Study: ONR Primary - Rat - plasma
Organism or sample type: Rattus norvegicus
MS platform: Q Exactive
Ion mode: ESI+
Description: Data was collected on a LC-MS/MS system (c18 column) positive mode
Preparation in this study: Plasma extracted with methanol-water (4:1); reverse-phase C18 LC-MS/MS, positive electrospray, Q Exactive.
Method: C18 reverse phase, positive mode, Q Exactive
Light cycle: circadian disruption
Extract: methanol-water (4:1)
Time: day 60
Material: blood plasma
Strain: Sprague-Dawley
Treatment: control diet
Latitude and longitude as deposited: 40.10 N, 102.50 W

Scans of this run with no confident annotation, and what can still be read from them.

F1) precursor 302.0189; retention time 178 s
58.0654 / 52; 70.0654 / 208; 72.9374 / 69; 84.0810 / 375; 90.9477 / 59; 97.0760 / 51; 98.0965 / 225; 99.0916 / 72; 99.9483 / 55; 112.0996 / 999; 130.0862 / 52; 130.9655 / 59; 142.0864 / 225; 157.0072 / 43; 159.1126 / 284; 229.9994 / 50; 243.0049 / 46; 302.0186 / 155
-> By mass alone: 99.0916 C5H11N2+, 98.0965 C6H12N+, 97.0760 C5H9N2+, 84.0810 C5H10N+, 70.0654 C4H8N+, 58.0654 C3H8N+. Formula: undetermined. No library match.

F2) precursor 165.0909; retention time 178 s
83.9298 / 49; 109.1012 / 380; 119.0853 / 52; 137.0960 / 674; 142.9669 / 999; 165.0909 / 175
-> Likely formula C10H12O2 ([M+H]+, ion C10H13O2+). (p = 0.89).
Fragment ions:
109.1012 C8H13+ loss of C2O2
119.0853 C9H11+ loss of CH2O2
137.0960 C9H13O+ loss of CO
165.0909 C10H13O2+ (precursor)
Chance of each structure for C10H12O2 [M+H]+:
Duroquinone, CC1=C(C)C(=O)C(C)=C(C)C1=O (0.48)
other (0.52)

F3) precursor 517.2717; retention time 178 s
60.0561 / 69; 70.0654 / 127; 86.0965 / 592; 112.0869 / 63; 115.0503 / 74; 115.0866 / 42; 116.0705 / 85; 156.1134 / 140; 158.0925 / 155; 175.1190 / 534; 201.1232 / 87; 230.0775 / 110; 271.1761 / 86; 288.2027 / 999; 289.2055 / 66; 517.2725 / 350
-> Likely formula C20H36N8O8 ([M+H]+, ion C20H37N8O8+). (p = 0.84).
Fragment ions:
70.0654 C4H8N+
86.0965 C5H12N+
112.0869 C5H10N3+
115.0503 C4H7N2O2+
115.0866 C5H11N2O+
116.0705 C5H10NO2+
156.1134 C7H14N3O+
158.0925 C6H12N3O2+
175.1190 C6H15N4O2+
201.1232 C9H17N2O3+
271.1761 C12H23N4O3+
288.2027 C12H26N5O3+
517.2725 C20H37N8O8+ (precursor)

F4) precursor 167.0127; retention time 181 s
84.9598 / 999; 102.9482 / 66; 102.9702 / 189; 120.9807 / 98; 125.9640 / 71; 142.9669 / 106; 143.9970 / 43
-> Reads as inorganic or metal-containing ion. (p = 0.80)

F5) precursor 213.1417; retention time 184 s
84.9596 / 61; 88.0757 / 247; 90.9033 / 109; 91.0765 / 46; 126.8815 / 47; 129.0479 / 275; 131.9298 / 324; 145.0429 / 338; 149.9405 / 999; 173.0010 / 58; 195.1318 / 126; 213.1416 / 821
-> Losses from the precursor: H2O to 195.1318. Formula: undetermined. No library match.

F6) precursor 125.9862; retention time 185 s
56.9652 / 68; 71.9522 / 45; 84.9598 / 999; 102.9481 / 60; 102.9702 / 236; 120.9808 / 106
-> Probably not a sample metabolite as such: calcium adduct ion, CaC3H4NO2+. (p = 0.65)

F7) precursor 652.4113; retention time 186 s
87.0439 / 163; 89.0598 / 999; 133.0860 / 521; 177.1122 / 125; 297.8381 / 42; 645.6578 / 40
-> Likely HO-PEG14-OH, OCCOCCOCCOCCOCCOCCOCCOCCOCCOCCOCCOCCOCCOCCO (C28H58O15, [M+NH4]+). Likely class: Organooxygen compounds. (p = 0.85).
Fragment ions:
87.0439 C4H7O2+
89.0598 C4H9O2+ (*CCOCCO)
133.0860 C6H13O3+ (*CCOCCOCCO)
177.1122 C8H17O4+ (*CCOCCOCCOCCO)
Chance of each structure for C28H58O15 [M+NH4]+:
HO-PEG14-OH, OCCOCCOCCOCCOCCOCCOCCOCCOCCOCCOCCOCCOCCOCCO (0.85)
other (0.15)

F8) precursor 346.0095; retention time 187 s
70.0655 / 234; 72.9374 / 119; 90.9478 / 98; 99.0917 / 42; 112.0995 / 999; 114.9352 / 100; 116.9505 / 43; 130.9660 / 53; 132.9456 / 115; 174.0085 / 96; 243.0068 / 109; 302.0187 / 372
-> Probably not a sample metabolite as such: iron adduct ion, FeC10H14N2O8+. (p = 0.67)

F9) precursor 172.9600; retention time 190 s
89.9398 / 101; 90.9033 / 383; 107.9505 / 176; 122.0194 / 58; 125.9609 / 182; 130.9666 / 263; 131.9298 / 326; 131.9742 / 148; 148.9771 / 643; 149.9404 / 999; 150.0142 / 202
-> Reads as inorganic or metal-containing ion. (p = 0.80)

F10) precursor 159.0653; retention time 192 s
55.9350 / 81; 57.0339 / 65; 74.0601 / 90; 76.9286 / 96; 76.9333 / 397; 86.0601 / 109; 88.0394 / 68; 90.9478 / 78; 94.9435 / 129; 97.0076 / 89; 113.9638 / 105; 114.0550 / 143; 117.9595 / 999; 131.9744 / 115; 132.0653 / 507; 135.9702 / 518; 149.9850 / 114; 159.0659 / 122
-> Tentative composition C7H11O4+. This scan alone may not settle the call. Some main peaks are unassigned, so the spectrum may be mixed.

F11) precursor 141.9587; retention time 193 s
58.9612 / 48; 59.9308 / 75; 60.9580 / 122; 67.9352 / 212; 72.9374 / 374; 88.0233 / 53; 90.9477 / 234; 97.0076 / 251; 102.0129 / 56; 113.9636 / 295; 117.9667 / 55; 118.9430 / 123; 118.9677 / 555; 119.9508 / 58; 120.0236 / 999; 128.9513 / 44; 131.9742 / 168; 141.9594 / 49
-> Reads as inorganic or metal-containing ion. (p = 0.80)

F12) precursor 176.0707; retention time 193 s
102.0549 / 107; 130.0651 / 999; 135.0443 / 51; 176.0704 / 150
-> Likely Indole-3-acetic acid, O=C(O)Cc1c[nH]c2ccccc12 (C10H9NO2, [M+H]+). (p = 0.75).
Fragment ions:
130.0651 C9H8N+ indolylmethyl (quinolinium)
135.0443 C8H7O2+ loss of C2H3N
176.0704 C10H10NO2+ (precursor)
Chance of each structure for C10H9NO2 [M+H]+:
Indole-3-acetic acid, O=C(O)Cc1c[nH]c2ccccc12 (0.75)
other (0.25)

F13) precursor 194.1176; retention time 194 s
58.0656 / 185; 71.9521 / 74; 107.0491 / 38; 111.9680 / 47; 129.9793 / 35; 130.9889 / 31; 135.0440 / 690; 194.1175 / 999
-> [M]+ of C11H16NO2; a weak lead is (4-carboxyphenyl)methyl-trimethylazanium, C[N+](C)(C)Cc1ccc(C(=O)O)cc1 or something close to it. (p = 0.52).
Fragment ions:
58.0656 C3H8N+ loss of C8H8O2
107.0491 C7H7O+ loss of C4H9NO
135.0440 C8H7O2+ loss of C3H9N
194.1175 C11H16NO2+ (precursor)
Chance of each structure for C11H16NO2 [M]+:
(4-carboxyphenyl)methyl-trimethylazanium, C[N+](C)(C)Cc1ccc(C(=O)O)cc1 (0.41)
(3-carboxyphenyl)methyl-trimethylazanium, C[N+](C)(C)Cc1cccc(C(=O)O)c1 (0.06)
other (0.53)

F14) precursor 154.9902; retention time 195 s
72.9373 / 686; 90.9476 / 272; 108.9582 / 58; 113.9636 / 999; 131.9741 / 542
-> Reads as inorganic or metal-containing ion. (p = 0.80)

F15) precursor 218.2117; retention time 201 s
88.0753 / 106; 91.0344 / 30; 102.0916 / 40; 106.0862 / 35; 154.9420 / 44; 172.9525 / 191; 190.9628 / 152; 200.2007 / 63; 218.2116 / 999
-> Ion formula C12H28NO2+; adduct and structure open.

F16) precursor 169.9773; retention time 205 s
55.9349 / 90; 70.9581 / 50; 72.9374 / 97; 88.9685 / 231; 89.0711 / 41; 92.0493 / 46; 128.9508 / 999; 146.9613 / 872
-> Reads as inorganic or metal-containing ion. (p = 0.80)

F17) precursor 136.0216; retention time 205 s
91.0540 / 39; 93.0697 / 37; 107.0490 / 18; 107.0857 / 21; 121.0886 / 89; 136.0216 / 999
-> Formula: undetermined. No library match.

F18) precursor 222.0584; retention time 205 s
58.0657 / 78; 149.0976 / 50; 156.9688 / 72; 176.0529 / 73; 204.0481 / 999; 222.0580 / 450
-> Likely formula C11H11NO2S ([M+H]+, ion C11H12NO2S+). This scan alone may not settle the call. (p = 0.88).
Fragment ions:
58.0657 C3H8N+ loss of C8H4O2S
176.0529 C10H10NS+ loss of CH2O2
204.0481 C11H10NOS+ loss of H2O
222.0580 C11H12NO2S+ (precursor)
Chance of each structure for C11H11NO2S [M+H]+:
4-(1,3-benzothiazol-2-yl)butanoic acid, O=C(O)CCCc1nc2ccccc2s1 (0.18)
other (0.82)

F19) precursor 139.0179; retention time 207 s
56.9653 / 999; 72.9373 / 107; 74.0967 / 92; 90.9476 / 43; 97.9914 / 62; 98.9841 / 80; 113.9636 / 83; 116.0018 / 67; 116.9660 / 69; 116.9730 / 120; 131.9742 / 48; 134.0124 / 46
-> Reads as inorganic or metal-containing ion. (p = 0.80)

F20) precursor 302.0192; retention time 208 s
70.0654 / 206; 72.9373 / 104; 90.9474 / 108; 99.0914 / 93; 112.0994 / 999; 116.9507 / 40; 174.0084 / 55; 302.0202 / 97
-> By mass alone: 99.0914 C5H11N2+, 70.0654 C4H8N+. Formula: undetermined. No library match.

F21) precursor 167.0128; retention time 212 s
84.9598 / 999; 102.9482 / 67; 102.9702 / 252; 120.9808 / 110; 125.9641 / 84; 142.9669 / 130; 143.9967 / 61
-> Reads as inorganic or metal-containing ion. (p = 0.80)

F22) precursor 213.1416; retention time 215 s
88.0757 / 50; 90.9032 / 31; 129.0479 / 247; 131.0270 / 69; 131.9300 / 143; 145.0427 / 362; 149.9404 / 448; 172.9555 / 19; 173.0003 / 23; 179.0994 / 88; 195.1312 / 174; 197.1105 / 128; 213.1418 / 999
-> Losses from the precursor: H2O to 195.1312. Formula: undetermined. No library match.

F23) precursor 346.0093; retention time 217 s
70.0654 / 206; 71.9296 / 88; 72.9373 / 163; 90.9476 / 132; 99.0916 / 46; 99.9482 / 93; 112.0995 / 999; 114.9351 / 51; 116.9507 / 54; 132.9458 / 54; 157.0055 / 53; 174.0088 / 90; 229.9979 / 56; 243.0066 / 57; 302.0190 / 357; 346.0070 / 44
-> Probably not a sample metabolite as such: iron adduct ion, FeC10H14N2O8+. (p = 0.67)

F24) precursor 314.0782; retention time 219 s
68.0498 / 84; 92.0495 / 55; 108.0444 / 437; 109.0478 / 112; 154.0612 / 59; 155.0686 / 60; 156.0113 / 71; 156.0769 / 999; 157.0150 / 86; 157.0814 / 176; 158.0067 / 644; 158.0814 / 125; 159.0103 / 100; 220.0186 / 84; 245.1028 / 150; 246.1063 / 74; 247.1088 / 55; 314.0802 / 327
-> By mass alone: 158.0814 C7H12NO3+, 156.0769 C6H10N3O2+, 108.0444 C6H6NO+, 92.0495 C6H6N+, 68.0498 C4H6N+. Formula: undetermined. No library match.

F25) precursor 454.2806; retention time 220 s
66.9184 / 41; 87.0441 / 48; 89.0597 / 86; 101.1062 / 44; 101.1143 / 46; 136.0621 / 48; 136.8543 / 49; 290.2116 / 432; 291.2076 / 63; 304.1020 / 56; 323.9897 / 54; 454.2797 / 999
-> Tentative composition C24H40NO7+. This scan alone may not settle the call. (p = 0.72).
Fragment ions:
87.0441 C4H7O2+
290.2116 C18H28NO2+ loss of C6H12O5
454.2797 C24H40NO7+ (precursor)
